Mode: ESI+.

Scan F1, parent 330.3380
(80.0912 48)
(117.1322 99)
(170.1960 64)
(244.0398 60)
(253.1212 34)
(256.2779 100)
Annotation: Composition C20H44NO2+; not identified further. Some main peaks are unassigned, so the spectrum may be mixed. Retention time: 28.0 min.

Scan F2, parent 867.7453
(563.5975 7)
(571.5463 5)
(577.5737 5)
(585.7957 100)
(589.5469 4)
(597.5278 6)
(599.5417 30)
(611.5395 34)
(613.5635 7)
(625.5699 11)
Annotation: Composition C54H100NaO6+; not identified further. A better scan would help confirm this. Retention time: 28.0 min.

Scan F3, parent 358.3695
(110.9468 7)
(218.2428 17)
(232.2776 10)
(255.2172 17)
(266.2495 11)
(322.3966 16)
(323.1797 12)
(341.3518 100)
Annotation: Best ion formula, uncertain: C22H48NO2+. Retention time: 28.2 min.

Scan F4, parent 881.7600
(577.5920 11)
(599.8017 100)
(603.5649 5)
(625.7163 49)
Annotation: Composition C55H102NaO6+; not identified further. A better scan would help confirm this. Retention time: 28.2 min.

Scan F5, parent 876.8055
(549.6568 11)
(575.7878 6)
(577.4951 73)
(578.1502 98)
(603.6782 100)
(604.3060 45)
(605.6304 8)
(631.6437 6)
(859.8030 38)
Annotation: Best ion formula, uncertain: C55H106NO6+. Some main peaks are unassigned, so the spectrum may be mixed. Retention time: 28.2 min.

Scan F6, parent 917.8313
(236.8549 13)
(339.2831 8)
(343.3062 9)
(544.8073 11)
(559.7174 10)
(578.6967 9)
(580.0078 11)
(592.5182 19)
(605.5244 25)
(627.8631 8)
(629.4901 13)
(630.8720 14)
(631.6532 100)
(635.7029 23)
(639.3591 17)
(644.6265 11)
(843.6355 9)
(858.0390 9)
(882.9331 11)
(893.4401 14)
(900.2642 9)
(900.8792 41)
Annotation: Best ion formula, uncertain: C57H109N2O6+. This ion alone may not settle the call. Retention time: 28.2 min.

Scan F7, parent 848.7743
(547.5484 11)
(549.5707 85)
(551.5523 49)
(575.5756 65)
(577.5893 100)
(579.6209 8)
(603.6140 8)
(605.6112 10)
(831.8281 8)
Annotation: Best ion formula, uncertain: C53H102NO6+. A better scan would help confirm this. Retention time: 28.0 min.

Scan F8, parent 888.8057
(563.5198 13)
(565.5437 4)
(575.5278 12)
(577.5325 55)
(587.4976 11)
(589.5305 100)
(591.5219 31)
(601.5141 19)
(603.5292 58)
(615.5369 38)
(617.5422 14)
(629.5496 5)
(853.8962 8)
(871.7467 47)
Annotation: Composition C56H106NO6+; not identified further. Retention time: 28.1 min.

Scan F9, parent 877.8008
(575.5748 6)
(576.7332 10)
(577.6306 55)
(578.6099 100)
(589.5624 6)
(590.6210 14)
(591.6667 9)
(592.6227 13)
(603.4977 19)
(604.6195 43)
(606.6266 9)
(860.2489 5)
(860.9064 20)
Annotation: Best ion formula, uncertain: C54H105N2O6+. This ion alone may not settle the call. Retention time: 28.1 min.

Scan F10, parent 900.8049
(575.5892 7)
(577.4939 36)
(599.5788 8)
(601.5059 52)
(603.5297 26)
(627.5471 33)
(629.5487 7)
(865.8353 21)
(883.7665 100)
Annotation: Composition C57H106NO6+; not identified further. Retention time: 28.0 min.

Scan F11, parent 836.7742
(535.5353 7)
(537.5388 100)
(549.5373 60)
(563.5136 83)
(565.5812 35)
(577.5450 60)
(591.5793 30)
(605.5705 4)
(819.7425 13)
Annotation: Best ion formula, uncertain: C52H102NO6+. Retention time: 27.9 min.

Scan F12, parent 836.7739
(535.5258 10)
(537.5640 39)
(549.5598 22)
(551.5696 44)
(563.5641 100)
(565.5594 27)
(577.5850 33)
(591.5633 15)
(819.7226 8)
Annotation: Best ion formula, uncertain: C52H102NO6+. A better scan would help confirm this. Retention time: 28.1 min.

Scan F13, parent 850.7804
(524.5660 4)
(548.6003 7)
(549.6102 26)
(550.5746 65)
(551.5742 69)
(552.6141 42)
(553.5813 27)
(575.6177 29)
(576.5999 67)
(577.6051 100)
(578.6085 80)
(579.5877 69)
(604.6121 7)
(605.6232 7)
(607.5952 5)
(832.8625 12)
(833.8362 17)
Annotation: Best ion formula, uncertain: C53H102NO6+. What was isolated is the M+2 isotope of that ion. Retention time: 27.9 min.

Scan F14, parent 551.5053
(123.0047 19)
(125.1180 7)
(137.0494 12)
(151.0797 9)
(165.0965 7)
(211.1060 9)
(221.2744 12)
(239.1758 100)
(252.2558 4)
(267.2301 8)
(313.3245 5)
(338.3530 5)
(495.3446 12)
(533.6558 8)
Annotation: Composition C35H67O4+; not identified further. A better scan would help confirm this. Retention time: 28.3 min.

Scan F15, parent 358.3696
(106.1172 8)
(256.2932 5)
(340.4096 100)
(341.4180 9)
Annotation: Best ion formula, uncertain: C22H48NO2+. Retention time: 28.0 min.

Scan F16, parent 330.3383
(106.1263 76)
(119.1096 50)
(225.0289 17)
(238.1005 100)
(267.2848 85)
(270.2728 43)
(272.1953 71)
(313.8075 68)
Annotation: Best ion formula, uncertain: C20H44NO2+. Some main peaks are unassigned, so the spectrum may be mixed. Retention time: 28.1 min.

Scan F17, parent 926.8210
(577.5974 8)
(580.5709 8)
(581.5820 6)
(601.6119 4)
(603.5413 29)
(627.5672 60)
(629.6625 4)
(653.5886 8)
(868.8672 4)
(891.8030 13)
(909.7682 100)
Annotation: Composition C59H108NO6+; not identified further. A better scan would help confirm this. Retention time: 27.9 min.

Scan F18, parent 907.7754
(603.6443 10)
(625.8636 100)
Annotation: Composition C57H104NaO6+; not identified further. A better scan would help confirm this. Some main peaks are unassigned, so the spectrum may be mixed. Retention time: 28.2 min.

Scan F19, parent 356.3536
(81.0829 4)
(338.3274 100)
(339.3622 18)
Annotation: Composition C22H46NO2+; not identified further. Some main peaks are unassigned, so the spectrum may be mixed. Retention time: 28.0 min.

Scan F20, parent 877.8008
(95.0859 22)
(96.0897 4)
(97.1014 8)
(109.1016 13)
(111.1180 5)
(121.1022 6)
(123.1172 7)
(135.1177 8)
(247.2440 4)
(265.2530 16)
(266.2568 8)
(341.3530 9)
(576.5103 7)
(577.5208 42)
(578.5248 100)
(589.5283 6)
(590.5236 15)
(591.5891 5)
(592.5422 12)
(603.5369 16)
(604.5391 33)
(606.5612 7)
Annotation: Best ion formula, uncertain: C54H105N2O6+. This ion alone may not settle the call. Retention time: 28.1 min.

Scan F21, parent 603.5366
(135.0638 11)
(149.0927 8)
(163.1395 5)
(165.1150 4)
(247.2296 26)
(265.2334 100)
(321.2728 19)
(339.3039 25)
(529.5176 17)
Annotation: Composition C39H71O4+; not identified further. A better scan would help confirm this. Some main peaks are unassigned, so the spectrum may be mixed. Retention time: 28.2 min.

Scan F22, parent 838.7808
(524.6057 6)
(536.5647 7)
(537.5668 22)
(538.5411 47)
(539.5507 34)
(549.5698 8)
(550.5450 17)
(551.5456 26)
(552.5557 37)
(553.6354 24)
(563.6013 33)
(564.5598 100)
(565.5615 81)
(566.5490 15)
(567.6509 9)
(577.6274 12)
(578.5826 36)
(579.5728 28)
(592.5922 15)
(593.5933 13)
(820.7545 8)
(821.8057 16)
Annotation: Best ion formula, uncertain: C52H102NO6+. What was isolated is the M+2 isotope of that ion. Retention time: 28.0 min.

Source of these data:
Organism or sample type: Homo sapiens
Mass spectrometer: LTQ Orbitrap Velos
Preparation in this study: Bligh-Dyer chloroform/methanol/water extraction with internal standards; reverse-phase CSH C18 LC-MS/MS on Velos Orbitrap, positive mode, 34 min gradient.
Treatment: viral protein orf6 plasmid
Time: 48 h
Strain: HEK293T
Material: cells
Study: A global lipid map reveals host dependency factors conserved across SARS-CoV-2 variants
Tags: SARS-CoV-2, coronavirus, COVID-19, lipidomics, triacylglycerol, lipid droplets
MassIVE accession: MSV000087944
